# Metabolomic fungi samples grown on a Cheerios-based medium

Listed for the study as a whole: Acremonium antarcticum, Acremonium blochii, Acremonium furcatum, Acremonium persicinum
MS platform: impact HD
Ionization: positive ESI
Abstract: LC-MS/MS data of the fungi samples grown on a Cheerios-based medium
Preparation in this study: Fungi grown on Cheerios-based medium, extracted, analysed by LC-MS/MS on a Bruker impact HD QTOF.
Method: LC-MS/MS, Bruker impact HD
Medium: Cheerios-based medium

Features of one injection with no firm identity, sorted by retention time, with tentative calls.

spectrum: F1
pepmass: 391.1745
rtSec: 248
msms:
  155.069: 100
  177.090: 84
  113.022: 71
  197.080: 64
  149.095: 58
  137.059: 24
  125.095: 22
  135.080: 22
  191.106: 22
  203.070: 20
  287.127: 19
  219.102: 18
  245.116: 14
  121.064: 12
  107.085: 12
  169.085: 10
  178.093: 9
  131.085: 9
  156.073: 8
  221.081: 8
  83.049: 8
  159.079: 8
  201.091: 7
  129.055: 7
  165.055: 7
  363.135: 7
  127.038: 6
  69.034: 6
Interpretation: C21H27O7+; most likely C21H26O7 as [M+H]+. No structure assigned.
Assigned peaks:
m/z 83.049 C5H7O+
m/z 107.085 C8H11+
m/z 113.022 C5H5O3+
m/z 121.064 C8H9O+
m/z 125.095 C8H13O+
m/z 127.038 C6H7O3+
m/z 129.055 C6H9O3+
m/z 131.085 C10H11+
m/z 135.080 C9H11O+
m/z 137.059 C8H9O2+
m/z 149.095 C10H13O+
m/z 155.069 C8H11O3+
m/z 159.079 C11H11O+
m/z 165.055 C9H9O3+
m/z 169.085 C9H13O3+
m/z 177.090 C11H13O2+
m/z 191.106 C12H15O2+
m/z 197.080 C10H13O4+
m/z 201.091 C13H13O2+
m/z 203.070 C12H11O3+
m/z 221.081 C12H13O4+
m/z 245.116 C15H17O3+
m/z 287.127 C17H19O4+

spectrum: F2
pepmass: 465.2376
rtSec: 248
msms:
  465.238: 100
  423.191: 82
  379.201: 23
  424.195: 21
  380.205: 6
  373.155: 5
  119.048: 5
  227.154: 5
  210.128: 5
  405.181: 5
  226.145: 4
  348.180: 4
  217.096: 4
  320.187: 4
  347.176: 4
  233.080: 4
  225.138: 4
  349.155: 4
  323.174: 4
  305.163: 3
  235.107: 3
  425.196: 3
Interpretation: Ion formula probably C27H33N2O5+.
Assigned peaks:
m/z 119.048 C8H7O+
m/z 210.128 C15H16N+
m/z 217.096 C12H13N2O2+
m/z 225.138 C15H17N2+
m/z 227.154 C15H19N2+
m/z 233.080 C13H13O4+
m/z 235.107 C12H15N2O3+
m/z 305.163 C20H21N2O+
m/z 323.174 C20H23N2O2+
m/z 347.176 C22H23N2O2+
m/z 348.180 C19H26NO5+
m/z 349.155 C21H21N2O3+
m/z 379.201 C23H27N2O3+ (loss of C4H6O2)
m/z 405.181 C24H25N2O4+ (loss of C3H8O)
m/z 423.191 C24H27N2O5+ (loss of C3H6)
m/z 465.238 C27H33N2O5+ (precursor)

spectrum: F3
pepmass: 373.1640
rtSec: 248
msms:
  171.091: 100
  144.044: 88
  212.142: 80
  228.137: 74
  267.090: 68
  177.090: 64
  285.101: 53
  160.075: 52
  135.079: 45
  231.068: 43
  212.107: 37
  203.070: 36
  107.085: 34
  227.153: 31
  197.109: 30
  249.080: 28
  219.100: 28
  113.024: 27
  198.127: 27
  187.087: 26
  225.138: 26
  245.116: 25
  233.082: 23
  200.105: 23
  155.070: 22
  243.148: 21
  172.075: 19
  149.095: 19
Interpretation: Ion formula probably C21H25O6+. A better scan would help confirm this. Some main peaks are unassigned, so the spectrum may be mixed.

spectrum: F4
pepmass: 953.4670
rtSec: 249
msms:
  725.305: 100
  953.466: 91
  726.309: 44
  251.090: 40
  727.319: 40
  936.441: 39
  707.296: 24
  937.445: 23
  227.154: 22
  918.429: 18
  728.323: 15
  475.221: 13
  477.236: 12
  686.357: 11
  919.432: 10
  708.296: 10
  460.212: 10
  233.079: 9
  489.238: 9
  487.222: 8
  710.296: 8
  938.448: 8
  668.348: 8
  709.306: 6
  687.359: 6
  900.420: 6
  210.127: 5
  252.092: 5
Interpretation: Precursor loses NH3 to 936.441, H2O + NH3 to 918.429.

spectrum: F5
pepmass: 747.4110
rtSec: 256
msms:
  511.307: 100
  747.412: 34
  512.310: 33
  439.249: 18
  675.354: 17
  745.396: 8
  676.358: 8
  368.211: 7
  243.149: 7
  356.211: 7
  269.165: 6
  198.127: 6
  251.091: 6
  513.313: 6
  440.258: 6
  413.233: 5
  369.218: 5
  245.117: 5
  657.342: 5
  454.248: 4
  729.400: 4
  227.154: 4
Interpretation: Tentative formulas, best first: C45H55N4O6+ (100% of fragment height).

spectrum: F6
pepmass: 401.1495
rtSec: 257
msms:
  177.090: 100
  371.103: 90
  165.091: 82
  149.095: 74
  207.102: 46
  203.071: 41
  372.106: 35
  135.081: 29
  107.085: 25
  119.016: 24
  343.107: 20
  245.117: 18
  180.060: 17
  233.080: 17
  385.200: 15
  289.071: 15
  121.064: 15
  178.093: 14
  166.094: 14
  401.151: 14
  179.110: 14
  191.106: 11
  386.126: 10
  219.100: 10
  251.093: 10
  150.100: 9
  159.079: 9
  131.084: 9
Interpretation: Small ions: 135.081 C9H11O+, 107.085 C8H11+.

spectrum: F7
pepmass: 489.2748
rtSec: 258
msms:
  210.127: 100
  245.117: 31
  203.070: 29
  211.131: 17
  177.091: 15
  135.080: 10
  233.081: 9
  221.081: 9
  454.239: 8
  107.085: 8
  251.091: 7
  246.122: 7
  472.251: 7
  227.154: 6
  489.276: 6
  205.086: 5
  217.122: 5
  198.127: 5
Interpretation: Ion formula probably C30H37N2O4+.
Candidates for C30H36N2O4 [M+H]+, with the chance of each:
COC(=O)C(C)(C)NC(=O)C(Cc1ccc(-c2ccccc2)cc1)N(C)C(O)c1cc(C)cc(C)c1, p=0.14
CC1=CC2C(C(O)CC3(C)C2CC(C)C3(O)C(=O)CO)C2(C)Cc3cnn(-c4ccccc4)c3C=C12, p=0.05
something else, p=0.81
Assigned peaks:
m/z 107.085 C8H11+
m/z 135.080 C9H11O+
m/z 177.091 C11H13O2+
m/z 198.127 C14H16N+
m/z 203.070 C12H11O3+
m/z 205.086 C12H13O3+
m/z 210.127 C15H16N+
m/z 217.122 C14H17O2+
m/z 221.081 C12H13O4+
m/z 227.154 C15H19N2+
m/z 233.081 C13H13O4+
m/z 245.117 C15H17O3+
m/z 489.276 C30H37N2O4+ (precursor)

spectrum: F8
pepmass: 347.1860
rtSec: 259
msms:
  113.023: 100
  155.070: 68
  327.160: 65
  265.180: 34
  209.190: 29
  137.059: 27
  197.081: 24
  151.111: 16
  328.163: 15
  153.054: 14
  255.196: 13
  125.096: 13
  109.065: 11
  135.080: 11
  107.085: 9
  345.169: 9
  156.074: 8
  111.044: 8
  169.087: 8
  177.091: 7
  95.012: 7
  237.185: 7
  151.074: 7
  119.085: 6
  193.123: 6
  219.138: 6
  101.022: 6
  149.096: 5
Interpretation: Tentative formulas, best first: C20H27O5+ (89% of fragment height). Assuming C20H27O5+: peaks explained: 265.180 C16H25O3+, 219.138 C14H19O2+, 197.081 C10H13O4+, 193.123 C12H17O2+, 177.091 C11H13O2+, 155.070 C8H11O3+, 153.054 C8H9O3+, 151.111 C10H15O+, 151.074 C9H11O2+, 149.096 C10H13O+, 137.059 C8H9O2+, 135.080 C9H11O+, 125.096 C8H13O+, 119.085 C9H11+, 113.023 C5H5O3+, 111.044 C6H7O2+, 109.065 C7H9O+, 107.085 C8H11+, 101.022 C4H5O3+, 95.012 C5H3O2+.
